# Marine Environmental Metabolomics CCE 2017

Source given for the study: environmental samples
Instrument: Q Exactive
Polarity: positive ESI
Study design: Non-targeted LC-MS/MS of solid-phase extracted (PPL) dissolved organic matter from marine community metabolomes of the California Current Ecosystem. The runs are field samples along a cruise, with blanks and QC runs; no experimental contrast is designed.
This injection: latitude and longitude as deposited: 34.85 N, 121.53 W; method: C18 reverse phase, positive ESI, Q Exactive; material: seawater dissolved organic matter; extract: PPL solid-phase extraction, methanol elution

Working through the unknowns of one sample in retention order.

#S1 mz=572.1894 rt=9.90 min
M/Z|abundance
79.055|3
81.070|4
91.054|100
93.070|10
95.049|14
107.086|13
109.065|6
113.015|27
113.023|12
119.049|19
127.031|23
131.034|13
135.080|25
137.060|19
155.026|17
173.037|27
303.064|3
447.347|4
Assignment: Fragments with one fitting formula: 135.080 C9H11O+, 131.034 C5H7O4+, 113.023 C5H5O3+, 109.065 C7H9O+, 107.086 C8H11+, 95.049 C6H7O+, 93.070 C7H9+, 91.054 C7H7+. Possible markers: 91.054 (benzyl or tropylium). Formula: undetermined. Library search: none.

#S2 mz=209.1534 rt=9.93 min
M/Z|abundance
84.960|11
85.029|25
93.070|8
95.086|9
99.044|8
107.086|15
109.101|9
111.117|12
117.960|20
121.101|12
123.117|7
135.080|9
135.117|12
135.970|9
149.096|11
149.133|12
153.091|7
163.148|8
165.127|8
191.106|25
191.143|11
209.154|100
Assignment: Fragments with one fitting formula: 165.127 C11H17O+, 163.148 C12H19+, 149.133 C11H17+, 149.096 C10H13O+, 135.117 C10H15+, 135.080 C9H11O+, 123.117 C9H15+, 111.117 C8H15+, 109.101 C8H13+, 107.086 C8H11+, 99.044 C5H7O2+, 95.086 C7H11+, 93.070 C7H9+, 85.029 C4H5O2+. Formula: undetermined. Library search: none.

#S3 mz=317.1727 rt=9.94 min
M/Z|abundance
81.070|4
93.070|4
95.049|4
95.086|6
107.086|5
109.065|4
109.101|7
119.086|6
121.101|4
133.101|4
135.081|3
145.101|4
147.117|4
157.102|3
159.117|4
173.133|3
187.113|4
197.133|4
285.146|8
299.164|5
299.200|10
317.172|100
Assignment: Fragments with one fitting formula: 173.133 C13H17+, 159.117 C12H15+, 147.117 C11H15+, 135.081 C9H11O+, 119.086 C9H11+, 109.101 C8H13+, 109.065 C7H9O+, 107.086 C8H11+, 95.086 C7H11+, 95.049 C6H7O+, 93.070 C7H9+, 81.070 C6H9+. Formula: undetermined. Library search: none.

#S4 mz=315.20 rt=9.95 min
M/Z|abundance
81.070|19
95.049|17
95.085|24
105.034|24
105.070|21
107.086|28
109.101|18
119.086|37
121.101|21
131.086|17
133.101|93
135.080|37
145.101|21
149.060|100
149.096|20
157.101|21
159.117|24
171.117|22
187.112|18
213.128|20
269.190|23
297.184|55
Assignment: Probably not a sample metabolite as such: calcium adduct ion, CaC16H34NCl+.

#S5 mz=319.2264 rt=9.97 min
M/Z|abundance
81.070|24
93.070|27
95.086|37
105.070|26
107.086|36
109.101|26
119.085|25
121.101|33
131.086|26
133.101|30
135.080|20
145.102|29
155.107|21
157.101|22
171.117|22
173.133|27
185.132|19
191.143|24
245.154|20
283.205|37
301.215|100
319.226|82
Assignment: Fragments with one fitting formula: 173.133 C13H17+, 171.117 C13H15+, 155.107 C9H15O2+, 135.080 C9H11O+, 131.086 C10H11+, 119.085 C9H11+, 109.101 C8H13+, 107.086 C8H11+, 105.070 C8H9+, 95.086 C7H11+, 93.070 C7H9+, 81.070 C6H9+. Formula: undetermined. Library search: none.

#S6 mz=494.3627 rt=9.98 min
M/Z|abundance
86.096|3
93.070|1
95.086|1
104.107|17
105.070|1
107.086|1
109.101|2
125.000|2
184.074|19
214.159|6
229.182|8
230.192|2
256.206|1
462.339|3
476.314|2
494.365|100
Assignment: Fragments with one fitting formula: 109.101 C8H13+, 104.107 C5H14NO+, 86.096 C5H12N+. Possible markers: 104.107 (choline). Formula: undetermined. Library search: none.

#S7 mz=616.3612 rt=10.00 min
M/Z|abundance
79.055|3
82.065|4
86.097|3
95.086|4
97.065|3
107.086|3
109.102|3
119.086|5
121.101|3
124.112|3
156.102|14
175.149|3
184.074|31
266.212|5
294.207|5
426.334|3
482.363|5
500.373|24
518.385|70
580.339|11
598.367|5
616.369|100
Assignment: Fragments with one fitting formula: 156.102 C8H14NO2+, 119.086 C9H11+, 95.086 C7H11+, 82.065 C5H8N+. Formula: undetermined. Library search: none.

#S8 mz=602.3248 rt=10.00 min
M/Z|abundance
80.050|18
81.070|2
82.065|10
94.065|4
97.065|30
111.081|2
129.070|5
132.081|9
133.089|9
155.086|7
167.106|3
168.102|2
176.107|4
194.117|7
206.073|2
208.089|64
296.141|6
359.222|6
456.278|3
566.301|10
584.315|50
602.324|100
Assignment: Fragments with one fitting formula: 155.086 C12H11+, 132.081 C9H10N+, 129.070 C10H9+, 97.065 C6H9O+, 94.065 C6H8N+, 82.065 C5H8N+, 80.050 C5H6N+. Formula: undetermined. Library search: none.
